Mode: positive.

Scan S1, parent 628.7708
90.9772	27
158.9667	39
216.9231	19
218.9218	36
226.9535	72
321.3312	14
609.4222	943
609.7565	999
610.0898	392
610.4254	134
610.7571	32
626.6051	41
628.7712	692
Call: Reads as inorganic or metal-containing ion. A better scan would help confirm this. Estimated probability 0.57. Observed at 10.6 min.

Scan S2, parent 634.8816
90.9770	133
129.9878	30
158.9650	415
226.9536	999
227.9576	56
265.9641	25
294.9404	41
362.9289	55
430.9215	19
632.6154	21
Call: Reads as inorganic or metal-containing ion. Estimated probability 0.80. Observed at 11.2 min.

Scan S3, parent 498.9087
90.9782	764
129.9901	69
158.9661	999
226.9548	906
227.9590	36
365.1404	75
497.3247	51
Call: Reads as inorganic or metal-containing ion. Estimated probability 0.80. Observed at 10.6 min.

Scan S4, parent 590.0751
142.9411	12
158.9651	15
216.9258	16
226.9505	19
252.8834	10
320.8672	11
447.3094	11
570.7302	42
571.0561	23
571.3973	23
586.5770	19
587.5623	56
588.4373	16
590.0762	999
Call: Reads as inorganic or metal-containing ion. A better scan would help confirm this. Estimated probability 0.78. Observed at 10.2 min.

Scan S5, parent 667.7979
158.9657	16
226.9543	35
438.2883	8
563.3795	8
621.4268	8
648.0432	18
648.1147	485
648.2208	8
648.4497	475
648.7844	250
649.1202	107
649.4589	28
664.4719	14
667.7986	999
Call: Reads as inorganic or metal-containing ion. A better scan would help confirm this. Estimated probability 0.65. Observed at 11.1 min.

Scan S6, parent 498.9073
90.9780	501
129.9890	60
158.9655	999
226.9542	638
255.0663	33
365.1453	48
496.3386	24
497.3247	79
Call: Reads as salt cluster ion (C7H3O10F6Na6+). Estimated probability 0.96. Observed at 10.6 min.

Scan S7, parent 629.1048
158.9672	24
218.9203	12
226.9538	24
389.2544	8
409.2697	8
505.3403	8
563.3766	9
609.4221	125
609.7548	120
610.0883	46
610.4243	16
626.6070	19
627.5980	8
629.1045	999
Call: Reads as inorganic or metal-containing ion. A better scan would help confirm this. Estimated probability 0.71. Observed at 10.6 min.

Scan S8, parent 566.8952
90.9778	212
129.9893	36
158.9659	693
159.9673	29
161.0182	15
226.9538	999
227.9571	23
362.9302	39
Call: Reads as inorganic or metal-containing ion. Estimated probability 0.80. Observed at 11.0 min.

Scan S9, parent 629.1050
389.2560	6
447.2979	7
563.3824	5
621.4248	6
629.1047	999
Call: Reads as inorganic or metal-containing ion. A better scan would help confirm this. Estimated probability 0.58. Observed at 10.7 min.

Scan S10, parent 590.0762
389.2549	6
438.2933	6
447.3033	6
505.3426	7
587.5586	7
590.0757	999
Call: Reads as inorganic or metal-containing ion. A better scan would help confirm this. Estimated probability 0.76. Observed at 10.2 min.

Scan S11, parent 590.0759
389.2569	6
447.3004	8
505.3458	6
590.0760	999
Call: Reads as inorganic or metal-containing ion. A better scan would help confirm this. Estimated probability 0.78. Observed at 10.3 min.

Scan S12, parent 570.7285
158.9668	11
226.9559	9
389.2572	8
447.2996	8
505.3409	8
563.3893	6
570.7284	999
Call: Reads as inorganic or metal-containing ion. A better scan would help confirm this. Estimated probability 0.63. Observed at 10.0 min.

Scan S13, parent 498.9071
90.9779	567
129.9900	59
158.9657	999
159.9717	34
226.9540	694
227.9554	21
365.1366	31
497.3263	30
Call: Reads as salt cluster ion (C7H3O10F6Na6+). Estimated probability 0.96. Observed at 10.9 min.

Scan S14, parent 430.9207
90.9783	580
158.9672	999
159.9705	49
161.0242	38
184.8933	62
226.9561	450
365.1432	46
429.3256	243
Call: Reads as inorganic or metal-containing ion. Estimated probability 0.80. Observed at 10.0 min.

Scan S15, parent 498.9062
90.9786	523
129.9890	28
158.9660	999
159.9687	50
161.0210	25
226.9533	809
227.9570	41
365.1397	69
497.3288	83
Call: Reads as salt cluster ion (C7H3O10F6Na6+). Estimated probability 0.96. Observed at 10.9 min.

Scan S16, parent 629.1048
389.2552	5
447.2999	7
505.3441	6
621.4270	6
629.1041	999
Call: Reads as inorganic or metal-containing ion. A better scan would help confirm this. Estimated probability 0.57. Observed at 10.7 min.

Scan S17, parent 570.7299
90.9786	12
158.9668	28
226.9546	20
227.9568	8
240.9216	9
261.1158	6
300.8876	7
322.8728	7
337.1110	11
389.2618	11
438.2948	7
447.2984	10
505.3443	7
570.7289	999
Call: Reads as inorganic or metal-containing ion. A better scan would help confirm this. Estimated probability 0.72. Observed at 10.0 min.

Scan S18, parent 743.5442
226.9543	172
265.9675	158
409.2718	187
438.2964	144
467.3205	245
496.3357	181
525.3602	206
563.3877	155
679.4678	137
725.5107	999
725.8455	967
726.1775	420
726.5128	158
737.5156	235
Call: Tentative composition C43H76NaO8+. This ion alone may not settle the call. Much of the strong signal is not assigned to this ion. Observed at 10.0 min.

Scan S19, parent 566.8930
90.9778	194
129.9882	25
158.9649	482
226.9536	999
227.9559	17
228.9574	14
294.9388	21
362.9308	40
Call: Reads as inorganic or metal-containing ion. Estimated probability 0.80. Observed at 11.2 min.

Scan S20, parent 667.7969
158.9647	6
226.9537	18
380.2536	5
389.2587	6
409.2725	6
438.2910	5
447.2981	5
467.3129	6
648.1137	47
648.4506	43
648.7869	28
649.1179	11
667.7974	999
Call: Reads as inorganic or metal-containing ion. A better scan would help confirm this. Estimated probability 0.73. Observed at 11.2 min.

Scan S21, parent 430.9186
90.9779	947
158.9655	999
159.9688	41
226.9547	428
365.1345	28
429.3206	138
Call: Reads as salt cluster ion (C6H6O12Na7+). Estimated probability 0.84. Observed at 11.0 min.

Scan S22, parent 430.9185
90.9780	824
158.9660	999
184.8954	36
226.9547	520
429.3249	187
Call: Reads as salt cluster ion (C6H6O12Na7+). Estimated probability 0.84. Observed at 10.5 min.

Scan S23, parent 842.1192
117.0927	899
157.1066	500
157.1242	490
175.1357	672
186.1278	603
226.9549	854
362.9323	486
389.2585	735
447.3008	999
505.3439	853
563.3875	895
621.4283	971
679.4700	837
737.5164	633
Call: By mass alone: 157.1242 C9H17O2+, 117.0927 C6H13O2+. Observed at 10.1 min.

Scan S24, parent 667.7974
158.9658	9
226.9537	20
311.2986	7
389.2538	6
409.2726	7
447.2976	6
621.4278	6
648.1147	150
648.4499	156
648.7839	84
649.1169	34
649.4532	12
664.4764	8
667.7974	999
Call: Reads as inorganic or metal-containing ion. A better scan would help confirm this. Estimated probability 0.75. Observed at 11.2 min.

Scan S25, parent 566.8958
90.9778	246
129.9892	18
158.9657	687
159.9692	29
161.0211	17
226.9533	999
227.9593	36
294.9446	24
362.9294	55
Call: Reads as inorganic or metal-containing ion. Estimated probability 0.80. Observed at 11.1 min.

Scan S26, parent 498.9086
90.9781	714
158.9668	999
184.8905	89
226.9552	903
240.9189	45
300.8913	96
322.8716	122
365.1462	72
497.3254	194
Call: Reads as salt cluster ion (C7H3O10F6Na6+). Estimated probability 0.96. Observed at 9.7 min.

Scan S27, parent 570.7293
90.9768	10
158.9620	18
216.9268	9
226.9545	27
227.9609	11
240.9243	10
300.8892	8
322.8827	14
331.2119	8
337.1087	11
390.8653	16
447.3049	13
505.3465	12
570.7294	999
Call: Reads as inorganic or metal-containing ion. A better scan would help confirm this. Estimated probability 0.75. Observed at 10.0 min.

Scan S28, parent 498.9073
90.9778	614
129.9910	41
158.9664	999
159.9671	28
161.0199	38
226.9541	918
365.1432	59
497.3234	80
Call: Reads as salt cluster ion (C7H3O10F6Na6+). Estimated probability 0.96. Observed at 10.8 min.

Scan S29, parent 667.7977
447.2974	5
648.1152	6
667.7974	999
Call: Reads as inorganic or metal-containing ion. A better scan would help confirm this. Estimated probability 0.68. Observed at 11.2 min.

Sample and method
Organism or sample type: Homo sapiens
Acquired on: impact
This injection: material: Stool; method: C18 RP-UHPLC, positive mode, Bruker Maxis Impact
Data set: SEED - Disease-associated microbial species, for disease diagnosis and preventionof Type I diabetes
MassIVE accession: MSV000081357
